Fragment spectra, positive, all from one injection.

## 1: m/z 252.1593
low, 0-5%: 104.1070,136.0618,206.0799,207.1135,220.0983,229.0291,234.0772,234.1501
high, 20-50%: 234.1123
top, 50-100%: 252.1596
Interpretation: Tentative composition C14H22NO3+. Elutes at 89 s.

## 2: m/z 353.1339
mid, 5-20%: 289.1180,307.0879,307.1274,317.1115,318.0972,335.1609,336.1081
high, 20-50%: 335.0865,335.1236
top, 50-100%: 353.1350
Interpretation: Tentative composition C16H21N2O7+. Estimated probability 0.60. Elutes at 91 s.
Peak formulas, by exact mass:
  m/z 353.1350 C16H21N2O7+ (precursor)
  m/z 336.1081 C16H18NO7+ (loss of NH3)
  m/z 335.1236 C16H19N2O6+ (loss of H2O)
  m/z 318.0972 C16H16NO6+ (loss of H2O + NH3)
  m/z 289.1180 C15H17N2O4+ (loss of CH2O2 + H2O)

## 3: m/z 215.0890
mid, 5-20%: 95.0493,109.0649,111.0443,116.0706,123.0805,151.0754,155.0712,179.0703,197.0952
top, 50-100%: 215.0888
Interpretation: Unassigned. Elutes at 92 s.

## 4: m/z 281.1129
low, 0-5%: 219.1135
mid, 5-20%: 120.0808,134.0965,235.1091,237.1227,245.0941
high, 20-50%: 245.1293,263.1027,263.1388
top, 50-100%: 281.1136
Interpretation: Tentative composition C13H17N2O5+. This scan alone may not settle the call. Estimated probability 0.78. Elutes at 95 s.
Peak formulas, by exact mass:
  m/z 281.1136 C13H17N2O5+ (precursor)
  m/z 263.1027 C13H15N2O4+ (loss of H2O)
  m/z 237.1227 C12H17N2O3+ (loss of CO2)
  m/z 219.1135 C12H15N2O2+ (loss of CH2O3)
  m/z 134.0965 C9H12N+ (loss of C4H5NO5)
  m/z 120.0808 C8H10N+ (loss of C5H7NO5)

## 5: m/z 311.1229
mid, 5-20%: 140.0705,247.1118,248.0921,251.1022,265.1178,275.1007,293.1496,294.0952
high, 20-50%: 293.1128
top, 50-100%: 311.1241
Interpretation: Tentative composition C14H19N2O6+. This scan alone may not settle the call. Estimated probability 0.75. Elutes at 96 s.
Peak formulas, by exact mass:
  m/z 311.1241 C14H19N2O6+ (precursor)
  m/z 293.1128 C14H17N2O5+ (loss of H2O)
  m/z 265.1178 C13H17N2O4+ (loss of CH2O2)
  m/z 251.1022 C12H15N2O4+ (loss of C2H4O2)
  m/z 248.0921 C13H14NO4+ (loss of CH5NO2)
  m/z 140.0705 C7H10NO2+ (loss of C7H9NO4)

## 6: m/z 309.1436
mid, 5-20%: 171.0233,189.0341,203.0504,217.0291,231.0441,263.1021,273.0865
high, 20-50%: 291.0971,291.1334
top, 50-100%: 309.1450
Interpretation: Losses from the precursor: H2O to 291.1334, C2H6O to 263.1021. Elutes at 96 s.

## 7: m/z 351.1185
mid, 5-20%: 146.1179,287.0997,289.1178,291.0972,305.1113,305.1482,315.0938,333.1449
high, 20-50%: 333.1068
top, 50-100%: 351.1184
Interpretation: Tentative composition C16H19N2O7+. This scan alone may not settle the call. Elutes at 97 s.

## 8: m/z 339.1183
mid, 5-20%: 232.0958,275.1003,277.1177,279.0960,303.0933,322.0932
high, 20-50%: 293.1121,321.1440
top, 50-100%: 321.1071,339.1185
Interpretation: C15H19N2O7+; most likely C15H18N2O7 as [M+H]+. No structure assigned. Elutes at 101 s.

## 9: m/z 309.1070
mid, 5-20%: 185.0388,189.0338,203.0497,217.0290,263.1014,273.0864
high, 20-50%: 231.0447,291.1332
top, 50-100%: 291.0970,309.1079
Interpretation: Tentative composition C14H17N2O6+. This scan alone may not settle the call. Elutes at 101 s.

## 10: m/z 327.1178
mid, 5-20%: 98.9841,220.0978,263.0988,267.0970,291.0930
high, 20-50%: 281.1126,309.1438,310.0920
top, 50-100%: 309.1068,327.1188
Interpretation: Composition C14H19N2O7+; not identified further. Estimated probability 0.95. Elutes at 102 s.
Peak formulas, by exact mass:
  m/z 327.1188 C14H19N2O7+ (precursor)
  m/z 310.0920 C14H16NO7+ (loss of NH3)
  m/z 281.1126 C13H17N2O5+ (loss of CH2O2)
  m/z 267.0970 C12H15N2O5+ (loss of C2H4O2)
  m/z 220.0978 C12H14NO3+ (loss of C2H5NO4)

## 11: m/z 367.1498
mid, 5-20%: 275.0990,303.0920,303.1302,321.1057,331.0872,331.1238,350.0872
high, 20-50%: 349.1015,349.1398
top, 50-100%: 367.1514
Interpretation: Composition C17H23N2O7+; not identified further. This scan alone may not settle the call. Elutes at 102 s.

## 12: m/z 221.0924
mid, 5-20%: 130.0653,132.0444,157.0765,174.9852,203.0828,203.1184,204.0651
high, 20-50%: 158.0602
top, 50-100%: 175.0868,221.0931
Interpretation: [M+H]+ of C11H12N2O3; best candidate, uncertain: Oxindolylalanine, NC(CC1C(=O)Nc2ccccc21)C(=O)O. Estimated probability 0.63. Elutes at 105 s.
Peak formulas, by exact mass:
  m/z 221.0931 C11H13N2O3+ (precursor)
  m/z 204.0651 C11H10NO3+ (loss of NH3)
  m/z 175.0868 C10H11N2O+ (loss of CH2O2)
  m/z 158.0602 C10H8NO+ (loss of CH5NO2)
  m/z 157.0765 C10H9N2+ (loss of CH2O2 + H2O)
  m/z 132.0444 C8H6NO+ (loss of C3H7NO2)
  m/z 130.0653 C9H8N+ (loss of C2H5NO3)
Ranked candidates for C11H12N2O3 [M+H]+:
  Oxindolylalanine, NC(CC1C(=O)Nc2ccccc21)C(=O)O, p=0.63
  O=C(O)C1CC2c3ccccc3NOC2N1, p=0.04
  2-(3-amino-2-oxo-3,4-dihydro-1H-quinolin-4-yl)acetic acid, NC1C(=O)Nc2ccccc2C1CC(=O)O, p=0.04
  O=C(O)C1CC2(O)c3ccccc3NC2N1, p=0.03
  not listed, p=0.26

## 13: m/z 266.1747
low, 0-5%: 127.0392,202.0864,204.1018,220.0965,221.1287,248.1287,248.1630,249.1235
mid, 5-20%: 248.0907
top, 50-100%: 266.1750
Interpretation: Tentative composition C15H24NO3+. This scan alone may not settle the call. Elutes at 106 s.

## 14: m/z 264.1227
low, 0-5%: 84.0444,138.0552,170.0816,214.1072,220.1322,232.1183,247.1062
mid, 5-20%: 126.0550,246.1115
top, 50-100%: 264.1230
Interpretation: Composition C14H18NO4+; not identified further. Estimated probability 1.00. Elutes at 107 s.
Peak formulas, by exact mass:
  m/z 264.1230 C14H18NO4+ (precursor)
  m/z 214.1072 C10H16NO4+ (loss of C4H2)
  m/z 170.0816 C8H12NO3+ (loss of C6H6O)
  m/z 138.0552 C7H8NO2+ (loss of C7H10O2)
  m/z 126.0550 C6H8NO2+ (loss of C8H10O2)
  m/z 84.0444 C4H6NO+ (loss of C10H12O3)

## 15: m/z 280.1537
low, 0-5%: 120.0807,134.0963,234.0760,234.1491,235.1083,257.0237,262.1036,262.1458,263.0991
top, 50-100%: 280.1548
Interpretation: Tentative composition C15H22NO4+. Elutes at 108 s.

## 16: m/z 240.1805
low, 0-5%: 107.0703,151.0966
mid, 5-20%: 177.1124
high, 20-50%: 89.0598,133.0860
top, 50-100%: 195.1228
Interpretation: Likely 3,6,9,12-Tetraoxatetradecan-1-ol, CCOCCOCCOCCOCCO (C10H22O5, [M+NH4]+). Estimated probability 0.73. Elutes at 108 s.
Peak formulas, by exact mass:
  m/z 195.1228 C8H19O5+ (loss of C2H7N)
  m/z 177.1124 C8H17O4+ (loss of C2H9NO)
  m/z 151.0966 C6H15O4+ (piece *OCCOCCOCCO)
  m/z 107.0703 C4H11O3+ (piece *OCCOCCO)
  m/z 89.0598 C4H9O2+ (loss of C6H17NO3)
Ranked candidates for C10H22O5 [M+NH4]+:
  3,6,9,12-Tetraoxatetradecan-1-ol, CCOCCOCCOCCOCCO, p=0.73
  not listed, p=0.27

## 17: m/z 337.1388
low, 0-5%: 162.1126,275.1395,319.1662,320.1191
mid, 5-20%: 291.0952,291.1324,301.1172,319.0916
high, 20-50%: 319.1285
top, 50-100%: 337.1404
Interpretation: Tentative composition C16H21N2O6+. Estimated probability 0.85. Elutes at 110 s.
Peak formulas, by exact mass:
  m/z 337.1404 C16H21N2O6+ (precursor)
  m/z 319.1285 C16H19N2O5+ (loss of H2O)
  m/z 275.1395 C15H19N2O3+ (loss of CH2O3)
  m/z 162.1126 C7H16NO3+ (loss of C9H5NO3)

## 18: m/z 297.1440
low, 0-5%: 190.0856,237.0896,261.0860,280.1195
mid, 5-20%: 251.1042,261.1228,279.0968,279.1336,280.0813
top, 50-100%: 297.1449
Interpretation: Tentative composition C14H21N2O5+. Another ion of the same compound would help confirm this. Estimated probability 0.86. Elutes at 110 s.
Peak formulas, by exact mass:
  m/z 297.1449 C14H21N2O5+ (precursor)
  m/z 279.1336 C14H19N2O4+ (loss of H2O)
  m/z 261.1228 C14H17N2O3+ (loss of 2 H2O)
  m/z 190.0856 C11H12NO2+ (loss of C3H9NO3)

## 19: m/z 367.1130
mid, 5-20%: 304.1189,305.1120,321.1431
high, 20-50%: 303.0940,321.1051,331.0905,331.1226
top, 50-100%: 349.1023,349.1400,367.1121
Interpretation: Tentative composition C16H19N2O8+. This scan alone may not settle the call. Elutes at 113 s.

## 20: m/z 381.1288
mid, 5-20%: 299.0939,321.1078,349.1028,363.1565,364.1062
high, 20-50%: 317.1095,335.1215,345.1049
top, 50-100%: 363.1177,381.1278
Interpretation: Losses from the precursor: H2O to 363.1177, CH4O to 349.1028, C2H4O2 to 321.1078. Elutes at 113 s.

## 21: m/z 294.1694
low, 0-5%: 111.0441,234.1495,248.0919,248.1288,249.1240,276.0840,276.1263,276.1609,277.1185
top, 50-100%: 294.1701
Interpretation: Tentative composition C16H24NO4+. Elutes at 114 s.

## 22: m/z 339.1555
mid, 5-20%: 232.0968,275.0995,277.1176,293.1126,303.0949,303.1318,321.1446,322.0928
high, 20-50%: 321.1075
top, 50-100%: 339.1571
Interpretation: Losses from the precursor: H2O to 321.1446, C2H6O to 293.1126. Elutes at 116 s.

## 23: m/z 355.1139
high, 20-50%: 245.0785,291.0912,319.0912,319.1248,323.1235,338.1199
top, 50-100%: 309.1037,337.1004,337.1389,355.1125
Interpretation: Tentative composition C15H19N2O8+. This scan alone may not settle the call. Elutes at 116 s.

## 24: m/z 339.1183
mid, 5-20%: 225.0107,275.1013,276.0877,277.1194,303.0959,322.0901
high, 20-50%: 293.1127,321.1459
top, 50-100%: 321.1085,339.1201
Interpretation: C15H19N2O7+; most likely C15H18N2O7 as [M+H]+. No structure assigned. Estimated probability 0.86. Elutes at 121 s.
Peak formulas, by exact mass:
  m/z 339.1201 C15H19N2O7+ (precursor)
  m/z 321.1085 C15H17N2O6+ (loss of H2O)
  m/z 293.1127 C14H17N2O5+ (loss of CH2O2)
  m/z 277.1194 C14H17N2O4+ (loss of CH2O3)
  m/z 276.0877 C14H14NO5+ (loss of CH5NO2)

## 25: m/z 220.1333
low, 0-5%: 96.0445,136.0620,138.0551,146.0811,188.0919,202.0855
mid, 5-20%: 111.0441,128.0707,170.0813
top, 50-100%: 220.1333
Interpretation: C13H18NO2+; most likely C13H17NO2 as [M+H]+. No structure assigned. Estimated probability 0.77. Elutes at 124 s.
Peak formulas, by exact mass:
  m/z 220.1333 C13H18NO2+ (precursor)
  m/z 138.0551 C7H8NO2+ (loss of C6H10)
  m/z 128.0707 C6H10NO2+ (loss of C7H8)
  m/z 111.0441 C6H7O2+ (loss of C7H11N)
  m/z 96.0445 C5H6NO+ (loss of C8H12O)

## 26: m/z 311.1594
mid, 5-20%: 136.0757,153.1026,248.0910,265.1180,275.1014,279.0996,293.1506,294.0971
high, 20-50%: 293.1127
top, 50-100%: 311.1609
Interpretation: Losses from the precursor: C2H6O to 265.1180. Low-mass fragments fit 153.1026 C8H13N2O+, 136.0757 C8H10NO+. Commonly read as 136.0757 (tyrosine immonium), though other structures fit. Elutes at 125 s.

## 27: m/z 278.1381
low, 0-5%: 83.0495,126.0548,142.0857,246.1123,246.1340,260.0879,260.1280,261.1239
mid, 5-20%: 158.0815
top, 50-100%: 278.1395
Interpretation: Tentative composition C15H20NO4+. Estimated probability 0.59. Elutes at 126 s.
Peak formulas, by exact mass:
  m/z 278.1395 C15H20NO4+ (precursor)
  m/z 260.1280 C15H18NO3+ (loss of H2O)
  m/z 246.1123 C14H16NO3+ (loss of CH4O)
  m/z 158.0815 C7H12NO3+ (loss of C8H8O)
  m/z 142.0857 C7H12NO2+ (loss of C8H8O2)
  m/z 126.0548 C6H8NO2+ (loss of C9H12O2)
  m/z 83.0495 C5H7O+ (loss of C10H13NO3)

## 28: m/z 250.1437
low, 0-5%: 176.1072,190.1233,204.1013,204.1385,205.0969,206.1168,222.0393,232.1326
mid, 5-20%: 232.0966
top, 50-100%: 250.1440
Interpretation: Composition C14H20NO3+; not identified further. Elutes at 126 s.

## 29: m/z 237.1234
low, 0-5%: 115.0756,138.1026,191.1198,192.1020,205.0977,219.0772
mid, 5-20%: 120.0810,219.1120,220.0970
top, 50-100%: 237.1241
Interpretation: Tentative composition C12H17N2O3+. Estimated probability 0.76. Elutes at 127 s.
Peak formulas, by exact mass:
  m/z 237.1241 C12H17N2O3+ (precursor)
  m/z 220.0970 C12H14NO3+ (loss of NH3)
  m/z 205.0977 C11H13N2O2+ (loss of CH4O)
  m/z 192.1020 C11H14NO2+ (loss of CH3NO)
  m/z 120.0810 C8H10N+ (loss of C4H7NO3)
  m/z 115.0756 C6H11O2+ (loss of C6H6N2O)

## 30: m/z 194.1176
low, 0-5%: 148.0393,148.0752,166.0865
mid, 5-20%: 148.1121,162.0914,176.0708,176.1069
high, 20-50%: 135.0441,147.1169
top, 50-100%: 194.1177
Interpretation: Composition C11H16NO2+; not identified further. Estimated probability 1.00. Elutes at 128 s.
Peak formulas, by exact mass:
  m/z 194.1177 C11H16NO2+ (precursor)
  m/z 176.1069 C11H14NO+ (loss of H2O)
  m/z 166.0865 C9H12NO2+ (loss of C2H4)
  m/z 162.0914 C10H12NO+ (loss of CH4O)
  m/z 148.1121 C10H14N+ (loss of CH2O2)
  m/z 148.0752 C9H10NO+ (loss of C2H6O)
  m/z 135.0441 C8H7O2+ (loss of C3H9N)

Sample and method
Source given for the study: environmental samples
Acquired on: Q-Exactive
Preparation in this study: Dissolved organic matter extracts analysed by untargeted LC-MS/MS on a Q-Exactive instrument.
Method: Q-Exactive LC-MS/MS
Material: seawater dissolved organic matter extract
Title: DOM Scripps Pier - 02162016
